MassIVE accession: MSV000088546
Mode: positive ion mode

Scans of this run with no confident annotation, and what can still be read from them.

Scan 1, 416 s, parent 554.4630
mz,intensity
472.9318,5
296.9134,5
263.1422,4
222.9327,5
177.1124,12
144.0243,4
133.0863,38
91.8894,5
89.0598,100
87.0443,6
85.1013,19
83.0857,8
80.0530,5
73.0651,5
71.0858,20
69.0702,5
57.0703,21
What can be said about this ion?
[M+NH4]+ of C29H60O8; a weak lead is CCCCCCCCCCCCCCCOCCOCCOCCOCCOCCOCCOCCO or something close to it. Class: Organooxygen compounds.
Possible structures for C29H60O8 [M+NH4]+ (probability): CCCCCCCCCCCCCCCOCCOCCOCCOCCOCCOCCOCCO 0.62 | not listed 0.38
Annotated peaks: 57.0703 = C4H9+ | 69.0702 = C5H9+ | 71.0858 = C5H11+ | 73.0651 = C4H9O+ | 83.0857 = C6H11+ | 85.1013 = C6H13+ | 87.0443 = C4H7O2+

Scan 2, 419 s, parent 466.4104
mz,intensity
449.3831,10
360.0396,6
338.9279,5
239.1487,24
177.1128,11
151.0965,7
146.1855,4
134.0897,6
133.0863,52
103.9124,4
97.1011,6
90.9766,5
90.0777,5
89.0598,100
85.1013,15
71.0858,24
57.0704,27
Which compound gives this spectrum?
[M+NH4]+ of C25H52O6; a weak lead is CCCCCCCCCCCCCCCOCCOCCOCCOCCOCCO or something close to it.
Possible structures for C25H52O6 [M+NH4]+ (probability): CCCCCCCCCCCCCCCOCCOCCOCCOCCOCCO 0.54 | not listed 0.46
Annotated peaks: 57.0704 = C4H9+ | 71.0858 = C5H11+ | 85.1013 = C6H13+ | 97.1011 = C7H13+ | 151.0965 = C6H15O4+ | 239.1487 = C10H23O6+ | 449.3831 = C25H53O6+ loss of NH3

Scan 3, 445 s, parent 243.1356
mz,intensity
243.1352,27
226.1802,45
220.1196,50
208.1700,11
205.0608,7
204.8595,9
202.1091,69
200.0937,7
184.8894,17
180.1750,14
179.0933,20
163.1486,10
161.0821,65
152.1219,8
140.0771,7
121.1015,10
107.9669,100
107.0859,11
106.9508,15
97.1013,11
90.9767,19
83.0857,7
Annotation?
Ion formula C12H15N6+; adduct and structure open. This ion alone may not settle the call. Much of the strong signal is not assigned to this ion.

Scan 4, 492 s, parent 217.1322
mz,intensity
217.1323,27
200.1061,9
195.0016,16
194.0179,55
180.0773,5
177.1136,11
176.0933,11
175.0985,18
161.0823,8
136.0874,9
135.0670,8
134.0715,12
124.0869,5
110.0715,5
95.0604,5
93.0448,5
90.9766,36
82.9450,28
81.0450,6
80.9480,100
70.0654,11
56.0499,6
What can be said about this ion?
By mass alone: 161.0823 C8H9N4+, 93.0448 C5H5N2+, 81.0450 C4H5N2+, 70.0654 C4H8N+, 56.0499 C3H6N+. Formula: undetermined. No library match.

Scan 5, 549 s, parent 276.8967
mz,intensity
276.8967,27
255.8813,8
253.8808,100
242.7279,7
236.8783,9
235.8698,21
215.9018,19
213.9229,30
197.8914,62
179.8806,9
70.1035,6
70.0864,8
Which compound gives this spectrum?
Reads as inorganic or metal-containing ion.
